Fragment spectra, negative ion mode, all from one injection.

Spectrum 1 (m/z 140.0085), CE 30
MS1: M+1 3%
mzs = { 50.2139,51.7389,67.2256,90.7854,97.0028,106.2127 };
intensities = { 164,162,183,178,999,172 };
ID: Ion C4H2N3O3-, likely [M-H]- of C4H3N3O3; structure open. A better scan would help confirm this. tR 6.2 min.
Peaks: 97.0028: C3HN2O2- (loss of HNCO)

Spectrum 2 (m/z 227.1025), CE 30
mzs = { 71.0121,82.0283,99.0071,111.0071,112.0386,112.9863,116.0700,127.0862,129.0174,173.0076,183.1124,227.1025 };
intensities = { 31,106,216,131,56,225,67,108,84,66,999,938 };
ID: Tentatively Pyroglutamylvaline, CC(C)C(NC(=O)C1CCC(=O)N1)C(=O)O or a related isomer (C10H16N2O4, [M-H]-). The spectrum may be mixed. tR 6.2 min.
Peaks: 227.1025: precursor | 183.1124: C9H15N2O2- (loss of CO2) | 129.0174: C5H5O4- (loss of C5H10N2) | 127.0862: C6H11N2O- | 116.0700: C5H10NO2- | 112.9863: C4HO4- | 112.0386: C5H6NO2- | 111.0071: C5H3O3- | 99.0071: C4H3O3- | 82.0283: C4H4NO-
Structure candidates for C10H16N2O4 [M-H]-, most likely first: Pyroglutamylvaline, CC(C)C(NC(=O)C1CCC(=O)N1)C(=O)O 0.67 | other 0.33

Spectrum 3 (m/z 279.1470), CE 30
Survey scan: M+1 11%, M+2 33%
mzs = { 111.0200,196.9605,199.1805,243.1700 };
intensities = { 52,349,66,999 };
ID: Tentatively Leucylleucine, CC(C)CC(N)C(=O)NC(CC(C)C)C(=O)O or a related isomer (C12H24N2O3, [M+Cl]-). A better scan would help confirm this. tR 6.2 min.
Peaks: 243.1700: C12H23N2O3- (loss of HCl) | 199.1805: C11H23N2O- (loss of CHClO2)
Structure candidates for C12H24N2O3 [M+Cl]-, most likely first: Leucylleucine, CC(C)CC(N)C(=O)NC(CC(C)C)C(=O)O 0.52 | H-Ile-Leu-OH, CCC(C)C(N)C(=O)NC(CC(C)C)C(=O)O 0.08 | Isoleucylisoleucine, CCC(C)C(N)C(=O)NC(C(=O)O)C(C)CC 0.07 | H-Leu-Ile-OH, CCC(C)C(NC(=O)C(N)CC(C)C)C(=O)O 0.04 | other 0.29

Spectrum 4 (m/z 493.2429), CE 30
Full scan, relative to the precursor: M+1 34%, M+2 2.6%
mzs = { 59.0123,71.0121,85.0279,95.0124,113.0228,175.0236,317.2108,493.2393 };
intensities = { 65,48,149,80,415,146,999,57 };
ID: Ion C26H37O9-, likely [M-H]- of C26H38O9; structure open. tR 6.2 min.
Peaks: 493.2393: precursor | 317.2108: C20H29O3- | 175.0236: C6H7O6- | 113.0228: C5H5O3- | 95.0124: C5H3O2- | 85.0279: C4H5O2- | 71.0121: C3H3O2- | 59.0123: C2H3O2-

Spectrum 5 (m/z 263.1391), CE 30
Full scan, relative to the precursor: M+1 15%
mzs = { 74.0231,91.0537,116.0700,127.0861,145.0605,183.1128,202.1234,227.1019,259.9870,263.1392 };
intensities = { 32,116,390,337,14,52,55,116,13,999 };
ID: Likely Phenylalanylvaline, CC(C)C(NC(=O)C(N)Cc1ccccc1)C(=O)O or a close isomer (C14H20N2O3, [M-H]-). tR 6.2 min.
Peaks: 263.1392: precursor | 202.1234: C13H16NO- (loss of CH3NO2) | 183.1128: C9H15N2O2- (loss of C5H4O) | 127.0861: C6H11N2O- | 116.0700: C5H10NO2- | 91.0537: C7H7- | 74.0231: C2H4NO2-
Structure candidates for C14H20N2O3 [M-H]-, most likely first: Phenylalanylvaline, CC(C)C(NC(=O)C(N)Cc1ccccc1)C(=O)O 0.84 | other 0.16

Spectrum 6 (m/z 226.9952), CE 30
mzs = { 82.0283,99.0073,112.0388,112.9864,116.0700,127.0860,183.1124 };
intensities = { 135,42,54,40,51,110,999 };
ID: Ion formula probably C6H8ClO7-. A better scan would help confirm this. Some main peaks are unassigned, so the spectrum may be mixed. The spectrum may be mixed. tR 6.2 min.

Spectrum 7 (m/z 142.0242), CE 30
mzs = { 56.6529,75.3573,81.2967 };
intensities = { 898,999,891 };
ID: Ion formula probably C4H4N3O3-. A better scan would help confirm this. Some main peaks are unassigned, so the spectrum may be mixed. tR 6.2 min.

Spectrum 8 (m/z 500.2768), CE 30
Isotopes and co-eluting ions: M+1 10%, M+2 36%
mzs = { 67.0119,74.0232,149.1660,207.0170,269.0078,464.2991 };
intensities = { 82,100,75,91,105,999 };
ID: Likely glycocholic acid, CC(CCC(=O)NCC(=O)O)C1CCC2C3C(O)CC4CC(O)CCC4(C)C3CC(O)C12C or a close isomer (C26H43NO6, [M+Cl]-). This ion alone may not settle the call. tR 6.2 min.
Peaks: 464.2991: C26H42NO6- (loss of HCl) | 74.0232: C2H4NO2-

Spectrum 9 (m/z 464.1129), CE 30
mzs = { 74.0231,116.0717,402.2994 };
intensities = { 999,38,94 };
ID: Small ions: 74.0231 C2H4NO2-. Ranked ion formulas (unconfirmed): C28H18NO6- (69% of fragment height). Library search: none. The spectrum may be mixed. tR 6.3 min.

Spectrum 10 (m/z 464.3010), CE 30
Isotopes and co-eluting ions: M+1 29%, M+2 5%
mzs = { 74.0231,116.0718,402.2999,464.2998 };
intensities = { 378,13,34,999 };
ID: Likely glycocholic acid, CC(CCC(=O)NCC(=O)O)C1CCC2C3C(O)CC4CC(O)CCC4(C)C3CC(O)C12C or a close isomer (C26H43NO6, [M-H]-). tR 6.3 min.
Peaks: 464.2998: precursor | 402.2999: C25H40NO3- (loss of CH2O3) | 74.0231: C2H4NO2-
Structure candidates for C26H43NO6 [M-H]-, most likely first: glycohyocholic acid, CC(CCC(=O)NCC(=O)O)C1CCC2C3C(O)C(O)C4CC(O)CCC4(C)C3CCC12C 0.16 | glycocholic acid, CC(CCC(=O)NCC(=O)O)C1CCC2C3C(O)CC4CC(O)CCC4(C)C3CC(O)C12C 0.15 | CC(CCC(=O)NCC(=O)O)C1CCC2C3(O)CCC4CC(O)CCC4(C)C3CC(O)C12C 0.03 | other 0.66

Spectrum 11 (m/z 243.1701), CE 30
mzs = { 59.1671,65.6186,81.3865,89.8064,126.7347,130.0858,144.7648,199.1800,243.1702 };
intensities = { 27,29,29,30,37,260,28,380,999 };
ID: Ion C12H23N2O3-, likely [M-H]- of C12H24N2O3; structure open. Class: Carboxylic acids and derivatives. tR 6.3 min.
Peaks: 243.1702: precursor | 199.1800: C11H23N2O- (loss of CO2) | 130.0858: C6H12NO2-
Structure candidates for C12H24N2O3 [M-H]-, most likely first: Leucylleucine, CC(C)CC(N)C(=O)NC(CC(C)C)C(=O)O 0.30 | H-Leu-Ile-OH, CCC(C)C(NC(=O)C(N)CC(C)C)C(=O)O 0.13 | H-Ile-Leu-OH, CCC(C)C(N)C(=O)NC(CC(C)C)C(=O)O 0.05 | Isoleucylisoleucine, CCC(C)C(N)C(=O)NC(C(=O)O)C(C)CC 0.04 | other 0.48

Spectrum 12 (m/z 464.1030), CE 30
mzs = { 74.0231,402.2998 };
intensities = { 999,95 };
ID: Small ions: 74.0231 C2H4NO2-. Ranked ion formulas (unconfirmed): C17H22NO14- (69% of fragment height). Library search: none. The spectrum may be mixed. tR 6.3 min.

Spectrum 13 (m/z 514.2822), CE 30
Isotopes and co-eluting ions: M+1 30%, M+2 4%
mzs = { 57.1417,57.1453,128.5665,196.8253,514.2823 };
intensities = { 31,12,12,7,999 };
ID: Ion formula probably C26H44NO7S-. A better scan would help confirm this. tR 6.3 min.

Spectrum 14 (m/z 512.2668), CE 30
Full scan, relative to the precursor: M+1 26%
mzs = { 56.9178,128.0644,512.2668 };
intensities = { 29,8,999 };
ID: Ion formula probably C26H42NO7S-. A better scan would help confirm this. tR 6.3 min.

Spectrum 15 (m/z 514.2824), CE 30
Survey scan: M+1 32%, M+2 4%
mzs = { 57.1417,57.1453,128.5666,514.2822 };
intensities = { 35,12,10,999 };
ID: Ion formula probably C26H44NO7S-. A better scan would help confirm this. tR 6.4 min.

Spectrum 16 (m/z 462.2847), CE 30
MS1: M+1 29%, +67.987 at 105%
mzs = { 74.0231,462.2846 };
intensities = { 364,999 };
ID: Ion formula probably C26H40NO6-. tR 6.4 min.
Peaks: 462.2846: precursor | 74.0231: C2H4NO2-
Structure candidates for C26H41NO6 [M-H]-, most likely first: 7-oxo-glycodeoxycholate, CC(CCC(=O)NCC(=O)O)C1CCC2C3C(=O)CC4CC(O)CCC4(C)C3CC(O)C12C 0.30 | other 0.70

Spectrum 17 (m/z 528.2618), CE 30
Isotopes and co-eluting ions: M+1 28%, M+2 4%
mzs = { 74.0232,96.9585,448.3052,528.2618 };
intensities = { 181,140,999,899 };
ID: Tentatively CC(CCC(=O)NCC(=O)O)C1CCC2C3C(O)CC4CC(OS(=O)(=O)O)CCC4(C)C3CCC12C or a related isomer (C26H43NO8S, [M-H]-). tR 6.4 min.
Peaks: 528.2618: precursor | 448.3052: C26H42NO5- (loss of SO3) | 96.9585: HO4S- | 74.0232: C2H4NO2-
Structure candidates for C26H43NO8S [M-H]-, most likely first: CC(CCC(=O)NCC(=O)O)C1CCC2C3C(O)CC4CC(OS(=O)(=O)O)CCC4(C)C3CCC12C 0.28 | glycochenodeoxycholic acid 7-sulfate, CC(CCC(=O)NCC(=O)O)C1CCC2C3C(OS(=O)(=O)O)CC4CC(O)CCC4(C)C3CCC12C 0.12 | glycodeoxycholic acid 3-sulfate, CC(CCC(=O)NCC(=O)O)C1CCC2C3CCC4CC(OS(=O)(=O)O)CCC4(C)C3CC(O)C12C 0.05 | other 0.55

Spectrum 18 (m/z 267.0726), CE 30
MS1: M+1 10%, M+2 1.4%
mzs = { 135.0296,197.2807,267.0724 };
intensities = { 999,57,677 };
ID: Ion C10H11N4O5-, likely [M-H]- of C10H12N4O5; structure open. A better scan would help confirm this. tR 6.4 min.
Peaks: 267.0724: precursor | 135.0296: C5H3N4O-
Structure candidates for C10H12N4O5 [M-H]-, most likely first: Inosine, O=c1nc[nH]c2c1ncn2C1OC(CO)C(O)C1O 0.28 | Allopurinol riboside, OCC1OC(n2ncc3c(O)ncnc32)C(O)C1O 0.09 | O=c1c2[nH]cnc2ncn1C1OC(CO)C(O)C1O 0.03 | other 0.60

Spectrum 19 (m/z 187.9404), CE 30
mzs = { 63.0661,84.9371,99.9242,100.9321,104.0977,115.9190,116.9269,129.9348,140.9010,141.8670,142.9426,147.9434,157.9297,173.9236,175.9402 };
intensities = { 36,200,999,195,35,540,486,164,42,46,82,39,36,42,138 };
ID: Reads as inorganic or metal-containing ion. tR 6.4 min.

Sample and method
Mass spectrometer: Thermo Q Exactive Plus Orbitrap
Preparation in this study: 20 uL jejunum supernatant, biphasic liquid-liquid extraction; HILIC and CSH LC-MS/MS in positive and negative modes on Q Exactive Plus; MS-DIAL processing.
Run type: pooled QC
Method: HILIC, negative mode
Sample metadata: material: Jejunum
Project: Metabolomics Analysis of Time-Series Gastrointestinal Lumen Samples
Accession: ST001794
